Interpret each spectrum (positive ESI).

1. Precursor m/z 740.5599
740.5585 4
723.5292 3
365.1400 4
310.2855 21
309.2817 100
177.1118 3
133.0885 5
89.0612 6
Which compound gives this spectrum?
Tentative composition C38H78NO12+. A better scan would help confirm this. Confidence 0.68. Observed at 8.5 min.
Fragment ions: 89.0612 = C4H9O2+; 309.2817 = C20H37O2+; 740.5585 = precursor
Chance of each structure for C38H74O12 [M+NH4]+: CCCCCCCCC=CCCCCCCCC(=O)OCCOCCOCCOCCOCCOCCOCCOCCOCCOCCO (in silico) (0.14); not listed (0.86)

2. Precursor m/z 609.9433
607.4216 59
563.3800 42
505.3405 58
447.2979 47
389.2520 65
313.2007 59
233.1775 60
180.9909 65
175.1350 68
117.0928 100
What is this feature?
Low-mass fragments fit 117.0928 C6H13O2+. Observed at 8.4 min.

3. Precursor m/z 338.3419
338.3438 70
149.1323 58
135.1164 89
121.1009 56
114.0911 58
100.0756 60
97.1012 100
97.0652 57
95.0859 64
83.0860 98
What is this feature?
C22H44NO+; most likely C22H43NO as [M+H]+. No structure assigned. Confidence 0.97. Observed at 9.2 min.
Fragment ions: 83.0860 = C6H11+; 95.0859 = C7H11+; 97.0652 = C6H9O+; 97.1012 = C7H13+; 100.0756 = C5H10NO+; 114.0911 = C6H12NO+; 121.1009 = C9H13+; 135.1164 = C10H15+; 149.1323 = C11H17+ (C11H27NO lost); 338.3438 = precursor

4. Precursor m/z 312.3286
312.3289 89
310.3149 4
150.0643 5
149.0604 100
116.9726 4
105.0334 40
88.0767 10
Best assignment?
Composition C20H42NO+; not identified further. A better scan would help confirm this. Observed at 8.9 min.

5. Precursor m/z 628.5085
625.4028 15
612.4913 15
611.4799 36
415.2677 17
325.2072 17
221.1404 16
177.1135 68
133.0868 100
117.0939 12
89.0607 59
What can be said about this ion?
Neutral losses: NH3 to 611.4799. Low-mass fragments fit 89.0607 C4H9O2+. Observed at 8.1 min.

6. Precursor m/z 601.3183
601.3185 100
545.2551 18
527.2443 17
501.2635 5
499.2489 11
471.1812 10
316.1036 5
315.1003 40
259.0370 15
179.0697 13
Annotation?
C28H51NaO10P+; most likely C28H51O10P as [M+Na]+. No structure assigned. A better scan would help confirm this. Confidence 0.74. Observed at 8.2 min.
Fragment ions: 471.1812 = C20H33NaO9P+ (C8H18O lost); 527.2443 = C24H41NaO9P+ (C4H10O lost); 545.2551 = C24H43NaO10P+ (C4H8 lost); 601.3185 = precursor

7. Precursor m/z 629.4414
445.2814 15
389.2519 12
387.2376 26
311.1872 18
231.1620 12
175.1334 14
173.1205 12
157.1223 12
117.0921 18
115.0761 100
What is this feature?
Tentative composition C36H62NaO7+. A better scan would help confirm this. Confidence 0.71. Observed at 8.7 min.
Fragment ions: 115.0761 = C6H11O2+; 117.0921 = C6H13O2+; 157.1223 = C9H17O2+; 175.1334 = C9H19O3+; 231.1620 = C12H23O4+; 311.1872 = C17H27O5+

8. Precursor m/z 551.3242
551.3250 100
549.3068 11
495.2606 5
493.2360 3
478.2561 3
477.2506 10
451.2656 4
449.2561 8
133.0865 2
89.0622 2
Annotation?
Tentative composition C33H44FN2O4+. A better scan would help confirm this. Confidence 0.74. Observed at 8.4 min.
Fragment ions: 477.2506 = C29H34FN2O3+ (C4H10O lost); 495.2606 = C29H36FN2O4+ (C4H8 lost); 551.3250 = precursor
Chance of each structure for C33H43FN2O4 [M+H]+: Cc1nc2c(cc(C3CCC(C)(C)CC3)n2C)c(-c2cc(F)c3c(c2C)CCCO3)c1C(OC(C)(C)C)C(=O)O (0.27); not listed (0.73)

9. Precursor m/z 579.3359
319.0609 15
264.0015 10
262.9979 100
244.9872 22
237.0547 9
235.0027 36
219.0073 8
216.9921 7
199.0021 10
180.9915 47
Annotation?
Tentative composition C28H52O10P+. A better scan would help confirm this. Observed at 8.2 min.

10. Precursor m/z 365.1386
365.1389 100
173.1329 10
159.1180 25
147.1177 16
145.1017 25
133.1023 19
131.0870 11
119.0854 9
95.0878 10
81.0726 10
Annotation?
Tentative composition C22H21O5+. Confidence 0.64. Observed at 8.8 min.
Fragment ions: 119.0854 = C9H11+; 131.0870 = C10H11+; 133.1023 = C10H13+; 145.1017 = C11H13+; 147.1177 = C11H15+; 159.1180 = C12H15+; 365.1389 = precursor

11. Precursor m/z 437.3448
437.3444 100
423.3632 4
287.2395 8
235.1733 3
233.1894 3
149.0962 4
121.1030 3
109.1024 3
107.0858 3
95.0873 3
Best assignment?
Composition C30H45O2+; not identified further. Likely class: Prenol lipids. A better scan would help confirm this. Confidence 0.97. Observed at 8.9 min.
Fragment ions: 95.0873 = C7H11+; 107.0858 = C8H11+; 109.1024 = C8H13+; 121.1030 = C9H13+; 149.0962 = C10H13O+; 233.1894 = C16H25O+; 287.2395 = C20H31O+ (C10H14O lost); 437.3444 = precursor
Chance of each structure for C30H44O2 [M+H]+: CC1CCC2(C)CCC3(C)C(=CC(=O)C4C5(C)C=CC(=O)C(C)(C)C5CCC43C)C2C1C (in silico) (0.05); CC1(C)CCC2(C)CCC3(C)C(=CC(=O)C4C5(C)C=CC(=O)C(C)(C)C5CCC43C)C2C1 (in silico) (0.05); not listed (0.90)

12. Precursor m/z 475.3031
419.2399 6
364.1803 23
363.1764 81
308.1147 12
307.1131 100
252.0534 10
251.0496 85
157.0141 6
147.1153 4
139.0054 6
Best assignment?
C28H44O4P+; most likely C28H43O4P as [M+H]+. No structure assigned. Confidence 0.89. Observed at 8.1 min.
Fragment ions: 307.1131 = C16H20O4P+ (C12H24 lost); 363.1764 = C20H28O4P+ (C8H16 lost); 419.2399 = C24H36O4P+ (C4H8 lost)
Chance of each structure for C28H43O4P [M+H]+: bis(2,4-ditert-butylphenyl) hydrogen phosphate, CC(C)(C)c1ccc(OP(=O)(O)Oc2ccc(C(C)(C)C)cc2C(C)(C)C)c(C(C)(C)C)c1 (0.30); bis(2,6-ditert-butylphenyl) hydrogen phosphate, CC(C)(C)c1cccc(C(C)(C)C)c1OP(=O)(O)Oc1c(C(C)(C)C)cccc1C(C)(C)C (0.07); CC(C)(C)CC(C)(C)c1ccc(OP(=O)(O)Oc2ccc(C(C)(C)CC(C)(C)C)cc2)cc1 (0.04); bis(3,5-ditert-butylphenyl) hydrogen phosphate, CC(C)(C)c1cc(OP(=O)(O)Oc2cc(C(C)(C)C)cc(C(C)(C)C)c2)cc(C(C)(C)C)c1 (0.03); not listed (0.56)

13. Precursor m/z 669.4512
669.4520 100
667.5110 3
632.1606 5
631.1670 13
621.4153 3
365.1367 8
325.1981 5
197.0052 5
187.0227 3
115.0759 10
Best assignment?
Tentative composition C35H67NaO8P+. This ion alone may not settle the call. Observed at 9.0 min.

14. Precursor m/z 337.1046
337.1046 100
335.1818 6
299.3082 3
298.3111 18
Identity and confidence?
Tentative composition C18H18NaO5+. A better scan would help confirm this. Observed at 9.1 min.

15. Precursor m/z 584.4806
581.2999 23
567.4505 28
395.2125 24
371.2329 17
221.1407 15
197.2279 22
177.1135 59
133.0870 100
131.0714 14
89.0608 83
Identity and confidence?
Tentatively CCCCCCCCCCCCCCOCCOCCOCCOCCOCCOCCOCCOCCO or a related isomer (C30H62O9, [M+NH4]+). A better scan would help confirm this. Confidence 0.57. Observed at 8.1 min.
Fragment ions: 89.0608 = C4H9O2+; 131.0714 = C6H11O3+; 133.0870 = C6H13O3+; 177.1135 = C8H17O4+; 197.2279 = C14H29+; 221.1407 = C10H21O5+; 567.4505 = C30H63O9+ (NH3 lost)
Chance of each structure for C30H62O9 [M+NH4]+: CCCCCCCCCCCCCCOCCOCCOCCOCCOCCOCCOCCOCCO (0.57); not listed (0.43)

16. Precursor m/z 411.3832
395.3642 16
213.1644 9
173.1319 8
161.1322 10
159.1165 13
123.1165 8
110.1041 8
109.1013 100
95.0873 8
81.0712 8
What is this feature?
C26H51O3+; most likely C26H50O3 as [M+H]+. No structure assigned. A better scan would help confirm this. Confidence 0.87. Observed at 9.3 min.
Fragment ions: 81.0712 = C6H9+; 95.0873 = C7H11+; 109.1013 = C8H13+; 123.1165 = C9H15+; 159.1165 = C12H15+; 161.1322 = C12H17+; 173.1319 = C13H17+

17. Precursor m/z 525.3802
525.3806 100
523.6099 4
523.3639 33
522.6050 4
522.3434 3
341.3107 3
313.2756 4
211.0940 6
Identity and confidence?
C28H54NaO7+; most likely C28H54O7 as [M+Na]+. No structure assigned. Observed at 8.6 min.

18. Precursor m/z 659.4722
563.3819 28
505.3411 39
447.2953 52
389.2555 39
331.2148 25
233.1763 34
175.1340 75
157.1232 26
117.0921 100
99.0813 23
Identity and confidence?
Tentative formulas, best first: C36H67O10+ 0.34. Observed at 8.8 min.

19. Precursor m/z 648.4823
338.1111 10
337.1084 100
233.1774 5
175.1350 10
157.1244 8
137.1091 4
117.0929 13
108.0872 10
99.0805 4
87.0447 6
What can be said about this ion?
Low-mass fragments fit 157.1244 C9H17O2+, 117.0929 C6H13O2+, 87.0447 C4H7O2+. Observed at 8.8 min.

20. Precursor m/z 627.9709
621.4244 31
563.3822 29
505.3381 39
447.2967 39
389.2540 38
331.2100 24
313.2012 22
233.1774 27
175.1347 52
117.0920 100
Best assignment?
Not annotated. Observed at 8.6 min.

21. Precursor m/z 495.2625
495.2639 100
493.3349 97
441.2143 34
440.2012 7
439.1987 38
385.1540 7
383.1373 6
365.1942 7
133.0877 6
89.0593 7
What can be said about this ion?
Tentative composition C30H40O4P+. A better scan would help confirm this. Much of the strong signal is not assigned to this ion. Observed at 8.1 min.

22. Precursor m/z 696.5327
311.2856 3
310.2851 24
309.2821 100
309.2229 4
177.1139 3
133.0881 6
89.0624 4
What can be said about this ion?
Tentatively CCCCCCCCC=CCCCCCCCC(=O)OCCOCCOCCOCCOCCOCCOCCOCCOCCO or a related isomer (C36H70O11, [M+NH4]+). Confidence 0.56. Observed at 8.5 min.
Fragment ions: 309.2821 = C20H37O2+
Chance of each structure for C36H70O11 [M+NH4]+: CCCCCCCCC=CCCCCCCCC(=O)OCCOCCOCCOCCOCCOCCOCCOCCOCCO (0.56); not listed (0.44)

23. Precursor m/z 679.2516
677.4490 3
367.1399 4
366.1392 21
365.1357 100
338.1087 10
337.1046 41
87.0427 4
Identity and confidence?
Tentative formulas, best first: C40H39O10+ 0.13. Observed at 9.2 min.

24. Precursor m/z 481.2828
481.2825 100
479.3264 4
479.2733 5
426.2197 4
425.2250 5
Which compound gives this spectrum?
Tentative composition C32H37N2O2+. A better scan would help confirm this. Observed at 8.3 min.

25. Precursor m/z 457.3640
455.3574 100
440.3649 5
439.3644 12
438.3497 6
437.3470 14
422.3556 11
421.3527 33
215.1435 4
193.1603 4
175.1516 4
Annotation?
Tentative composition C30H47O3+. What was isolated is the M+2 isotope of that ion. Confidence 0.75. Observed at 8.1 min.

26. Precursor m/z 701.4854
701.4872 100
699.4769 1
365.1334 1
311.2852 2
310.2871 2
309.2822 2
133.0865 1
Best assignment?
Tentative composition C36H70NaO11+. A better scan would help confirm this. Confidence 0.76. Observed at 8.5 min.
Fragment ions: 133.0865 = C6H13O3+; 309.2822 = C20H37O2+; 701.4872 = precursor

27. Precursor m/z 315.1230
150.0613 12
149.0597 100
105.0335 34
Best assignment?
Likely Diethylene glycol dibenzoate, O=C(OCCOCCOC(=O)c1ccccc1)c1ccccc1 or a close isomer (C18H18O5, [M+H]+). Confidence 0.89. Observed at 9.1 min.
Fragment ions: 105.0335 = C7H5O+; 149.0597 = C9H9O2+ (C9H10O3 lost)
Chance of each structure for C18H18O5 [M+H]+: Diethylene glycol dibenzoate, O=C(OCCOCCOC(=O)c1ccccc1)c1ccccc1 (0.42); not listed (0.58)

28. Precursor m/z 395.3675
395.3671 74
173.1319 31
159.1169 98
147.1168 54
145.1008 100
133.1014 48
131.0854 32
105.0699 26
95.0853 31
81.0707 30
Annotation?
C29H47+; most likely C29H50O2 as [M+H-2H2O]+. No structure assigned. Likely class: Steroids and steroid derivatives. Confidence 0.90. Observed at 9.2 min.
Fragment ions: 81.0707 = C6H9+; 95.0853 = C7H11+; 105.0699 = C8H9+; 131.0854 = C10H11+; 133.1014 = C10H13+; 145.1008 = C11H13+; 147.1168 = C11H15+; 159.1169 = C12H15+; 173.1319 = C13H17+; 395.3671 = precursor

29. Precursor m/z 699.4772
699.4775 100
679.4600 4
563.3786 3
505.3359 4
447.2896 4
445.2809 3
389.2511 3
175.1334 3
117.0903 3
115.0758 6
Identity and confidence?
No annotation. Observed at 9.1 min.

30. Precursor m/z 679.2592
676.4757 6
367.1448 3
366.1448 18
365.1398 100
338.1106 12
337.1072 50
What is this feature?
Tentative formulas, best first: C33H43O15+ 0.37. Observed at 8.3 min.

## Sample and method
Organism: Homo sapiens
Instrument: maXis
Preparation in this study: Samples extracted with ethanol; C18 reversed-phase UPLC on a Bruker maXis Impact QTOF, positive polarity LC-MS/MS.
Method: C18 RP-UPLC maXis Impact positive mode
Material: feces
Clinical group: healthy late preterm infant
Tags: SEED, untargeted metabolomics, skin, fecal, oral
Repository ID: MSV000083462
